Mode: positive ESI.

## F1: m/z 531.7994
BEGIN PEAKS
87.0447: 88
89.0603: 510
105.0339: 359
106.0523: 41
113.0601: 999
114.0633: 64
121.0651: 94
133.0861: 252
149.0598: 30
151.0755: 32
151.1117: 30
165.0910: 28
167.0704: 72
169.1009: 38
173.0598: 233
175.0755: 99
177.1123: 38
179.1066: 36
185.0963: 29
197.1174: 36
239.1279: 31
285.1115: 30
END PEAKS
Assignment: Low-mass fragments fit 89.0603 C4H9O2+, 87.0447 C4H7O2+. Possible markers: 89.0603 (polyethylene glycol unit). RT = 17.2 min

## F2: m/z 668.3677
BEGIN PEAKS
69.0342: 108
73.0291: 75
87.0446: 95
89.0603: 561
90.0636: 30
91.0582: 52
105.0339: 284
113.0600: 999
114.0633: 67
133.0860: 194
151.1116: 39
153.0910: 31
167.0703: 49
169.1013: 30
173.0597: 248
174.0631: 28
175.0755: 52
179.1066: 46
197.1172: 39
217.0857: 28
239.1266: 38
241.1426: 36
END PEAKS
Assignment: Ranked ion formulas (unconfirmed): C34H54NO12+ (score 0.11, explains 90%). Low-mass fragments fit 89.0603 C4H9O2+, 87.0446 C4H7O2+, 73.0291 C3H5O2+. Possible markers: 89.0603 (polyethylene glycol unit). RT = 16.9 min

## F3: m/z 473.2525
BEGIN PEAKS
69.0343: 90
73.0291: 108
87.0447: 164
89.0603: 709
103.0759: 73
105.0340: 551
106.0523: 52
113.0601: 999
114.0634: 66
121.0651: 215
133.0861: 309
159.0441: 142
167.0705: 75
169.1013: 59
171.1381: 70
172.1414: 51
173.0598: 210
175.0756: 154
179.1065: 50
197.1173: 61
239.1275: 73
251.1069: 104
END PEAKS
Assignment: Ranked ion formulas (unconfirmed): C27H37O7+ (score 0.47, explains 94%). Low-mass fragments fit 89.0603 C4H9O2+, 87.0447 C4H7O2+, 73.0291 C3H5O2+. Possible markers: 89.0603 (polyethylene glycol unit). RT = 16.7 min

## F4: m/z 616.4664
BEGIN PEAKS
59.0500: 67 <C3H7O+>
69.0342: 99 <C4H5O+>
73.0291: 86 <C3H5O2+>
87.0447: 108 <C4H7O2+>
89.0603: 612 <C4H9O2+>
90.0635: 26
105.0339: 264 <C7H5O+>
106.0522: 36
113.0600: 999 <C6H9O2+>
114.0632: 67
121.1014: 26
123.1170: 23
133.0860: 197
151.1117: 30
153.0909: 26
167.0704: 62 <C9H11O3+>
169.1008: 33
173.0597: 104
175.0756: 46 <C11H11O2+>
179.1066: 33
227.2003: 50 <C14H27O2+>
239.1276: 24
END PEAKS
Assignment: Best ion formula, uncertain: C30H66NO11+. This spectrum alone may not be enough to confirm it. RT = 16.7 min.
Ranked candidates for C30H62O11 [M+NH4]+: 0.11 CCCCCCCCOCC(C)OCC(C)OCCOCCOCCOCCOCCOCCOCCOCCO (in silico); 0.89 none of these

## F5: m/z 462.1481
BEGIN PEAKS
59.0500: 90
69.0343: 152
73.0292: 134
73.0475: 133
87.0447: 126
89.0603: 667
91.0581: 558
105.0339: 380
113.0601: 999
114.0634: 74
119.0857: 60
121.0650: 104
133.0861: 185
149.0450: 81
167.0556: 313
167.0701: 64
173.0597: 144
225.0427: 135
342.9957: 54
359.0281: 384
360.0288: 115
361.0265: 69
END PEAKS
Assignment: Reads as siloxane background ion. This scan alone may not settle the call. RT = 17.0 min

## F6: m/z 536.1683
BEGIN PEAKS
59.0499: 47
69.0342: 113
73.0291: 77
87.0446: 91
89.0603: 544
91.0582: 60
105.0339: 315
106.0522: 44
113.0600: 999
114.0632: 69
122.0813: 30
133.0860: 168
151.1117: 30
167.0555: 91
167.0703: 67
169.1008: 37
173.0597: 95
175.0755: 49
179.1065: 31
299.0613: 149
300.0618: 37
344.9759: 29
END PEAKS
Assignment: Low-mass fragments fit 89.0603 C4H9O2+, 87.0446 C4H7O2+, 73.0291 C3H5O2+. Possible markers: 89.0603 (polyethylene glycol unit). RT = 17.0 min

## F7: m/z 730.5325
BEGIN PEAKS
69.0342: 103 <C4H5O+>
73.0291: 84 <C3H5O2+>
87.0446: 115 <C4H7O2+>
89.0603: 611 <C4H9O2+>
90.0636: 26
105.0339: 258 <C7H5O+>
109.0651: 24
113.0600: 999 <C6H9O2+>
114.0632: 70
121.1013: 27
123.1170: 22
133.0860: 187
149.0597: 24
151.1116: 30
153.0909: 31
167.0705: 45 <C9H11O3+>
169.1009: 30
173.0597: 92
175.0756: 38
177.1123: 22
179.1066: 30
239.1278: 23
END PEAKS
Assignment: Best ion formula, uncertain: C36H76NO13+. This spectrum alone may not be enough to confirm it. RT = 16.9 min.
Ranked candidates for C36H72O13 [M+NH4]+: 0.10 CC(O)COC(C)COC(C)COC(C)COC(C)COC(C)COC(C)COC(C)COC(C)COC(C)COC(C)COCC1CO1 (in silico); 0.90 none of these

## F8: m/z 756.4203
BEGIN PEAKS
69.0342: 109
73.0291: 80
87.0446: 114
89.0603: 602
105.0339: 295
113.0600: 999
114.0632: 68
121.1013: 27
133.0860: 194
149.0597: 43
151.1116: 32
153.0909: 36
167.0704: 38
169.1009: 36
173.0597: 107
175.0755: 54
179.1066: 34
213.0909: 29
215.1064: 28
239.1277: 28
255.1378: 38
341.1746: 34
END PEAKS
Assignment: Ranked ion formulas (unconfirmed): C38H62NO14+ (score 0.09, explains 96%). Low-mass fragments fit 89.0603 C4H9O2+, 87.0446 C4H7O2+, 73.0291 C3H5O2+. Possible markers: 89.0603 (polyethylene glycol unit). RT = 17.1 min

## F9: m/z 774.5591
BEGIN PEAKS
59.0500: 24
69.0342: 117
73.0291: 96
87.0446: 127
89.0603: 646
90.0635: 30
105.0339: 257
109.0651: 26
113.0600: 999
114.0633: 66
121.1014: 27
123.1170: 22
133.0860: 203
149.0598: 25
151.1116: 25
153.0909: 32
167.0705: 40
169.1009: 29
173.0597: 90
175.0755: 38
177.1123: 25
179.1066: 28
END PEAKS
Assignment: Low-mass fragments fit 89.0603 C4H9O2+, 87.0446 C4H7O2+, 73.0291 C3H5O2+. Possible markers: 89.0603 (polyethylene glycol unit). RT = 17.0 min

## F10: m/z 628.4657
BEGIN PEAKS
59.0499: 156 <C3H7O+>
69.0342: 112 <C4H5O+>
73.0291: 83 <C3H5O2+>
87.0446: 111 <C4H7O2+>
89.0603: 599 <C4H9O2+>
103.0758: 124 <C5H11O2+>
105.0339: 308 <C7H5O+>
106.0522: 30
113.0600: 999 <C6H9O2+>
114.0633: 60
121.1014: 28
133.0860: 199
151.1116: 41 <C10H15O+>
153.0910: 34
167.0699: 50 <C9H11O3+>
169.1013: 29
173.0597: 113
175.0755: 115 <C11H11O2+>
179.1067: 40 <C11H15O2+>
227.2004: 725 <C14H27O2+>
228.2038: 109
239.1278: 32
END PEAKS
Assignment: Tentatively CCCCCCCCCCCC(=O)OCCOCCOCCOCCOCCOCCOCCOCCOCCOC or a related isomer (C31H62O11, [M+NH4]+). RT = 17.1 min.
Ranked candidates for C31H62O11 [M+NH4]+: 0.57 CCCCCCCCCCCC(=O)OCCOCCOCCOCCOCCOCCOCCOCCOCCOC; 0.43 none of these

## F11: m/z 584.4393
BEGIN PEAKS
59.0500: 137 <C3H7O+>
69.0342: 42 <C4H5O+>
73.0291: 28
87.0446: 37
89.0603: 223 <C4H9O2+>
103.0758: 121 <C5H11O2+>
105.0339: 117 <C7H5O+>
113.0600: 391 <C6H9O2+>
114.0633: 22
133.0860: 71
167.0703: 31
173.0597: 60
175.0754: 28
227.2004: 999 <C14H27O2+>
228.2038: 158
END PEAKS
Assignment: Tentatively CCCCCCCCCCCC(=O)OCCOCCOCCOCCOCCOCCOCCOCCOC or a related isomer (C29H58O10, [M+NH4]+). RT = 17.1 min.
Ranked candidates for C29H58O10 [M+NH4]+: 0.41 CCCCCCCCCCCC(=O)OCCOCCOCCOCCOCCOCCOCCOCCOC; 0.59 none of these

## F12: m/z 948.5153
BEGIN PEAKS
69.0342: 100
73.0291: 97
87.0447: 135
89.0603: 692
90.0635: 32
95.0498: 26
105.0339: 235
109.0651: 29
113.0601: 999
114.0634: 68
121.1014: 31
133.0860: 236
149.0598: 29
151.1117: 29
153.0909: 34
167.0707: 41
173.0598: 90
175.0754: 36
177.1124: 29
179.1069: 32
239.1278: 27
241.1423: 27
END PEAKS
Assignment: Low-mass fragments fit 89.0603 C4H9O2+, 87.0447 C4H7O2+, 73.0291 C3H5O2+. Possible markers: 89.0603 (polyethylene glycol unit). RT = 16.9 min

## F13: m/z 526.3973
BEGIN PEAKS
59.0500: 47 <C3H7O+>
69.0342: 114 <C4H5O+>
73.0291: 68 <C3H5O2+>
87.0447: 94 <C4H7O2+>
89.0603: 528 <C4H9O2+>
101.0602: 32
105.0339: 295 <C7H5O+>
106.0373: 21
106.0522: 41
113.0600: 999 <C6H9O2+>
114.0633: 68
133.0861: 165
151.1116: 27
153.0910: 22
167.0704: 60 <C9H11O3+>
169.1009: 33
173.0597: 102
175.0754: 60 <C11H11O2+>
179.1066: 24
199.1692: 31
227.2004: 259 <C14H27O2+>
228.2039: 61
END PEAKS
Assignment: Ion C26H56NO9+, likely [M+NH4]+ of C26H52O9; structure open. RT = 17.2 min.
Ranked candidates for C26H52O9 [M+NH4]+: 0.12 CCCCCCCCCCCC(=O)OCCOCCOCCOCCOCCOCCOCCO; 0.88 none of these

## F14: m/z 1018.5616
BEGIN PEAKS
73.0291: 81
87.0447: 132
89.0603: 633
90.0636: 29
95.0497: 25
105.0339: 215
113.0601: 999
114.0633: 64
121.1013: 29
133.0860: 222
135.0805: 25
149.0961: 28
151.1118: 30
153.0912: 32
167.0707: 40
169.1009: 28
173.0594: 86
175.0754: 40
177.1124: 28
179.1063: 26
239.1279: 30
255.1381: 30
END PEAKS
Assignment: Low-mass fragments fit 89.0603 C4H9O2+, 87.0447 C4H7O2+, 73.0291 C3H5O2+. Possible markers: 89.0603 (polyethylene glycol unit). RT = 17.1 min

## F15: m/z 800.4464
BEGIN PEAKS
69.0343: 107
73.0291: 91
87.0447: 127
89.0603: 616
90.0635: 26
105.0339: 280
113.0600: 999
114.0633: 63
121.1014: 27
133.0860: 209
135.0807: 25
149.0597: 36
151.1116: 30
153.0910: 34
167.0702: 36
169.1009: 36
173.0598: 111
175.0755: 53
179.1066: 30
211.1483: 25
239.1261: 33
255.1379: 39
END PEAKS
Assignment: Low-mass fragments fit 89.0603 C4H9O2+, 87.0447 C4H7O2+, 73.0291 C3H5O2+. Possible markers: 89.0603 (polyethylene glycol unit). RT = 17.0 min

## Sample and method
Organism: Theonella swinhoei
Acquired on: Q Exactive
Sample: strain: yellow chemotype
Study: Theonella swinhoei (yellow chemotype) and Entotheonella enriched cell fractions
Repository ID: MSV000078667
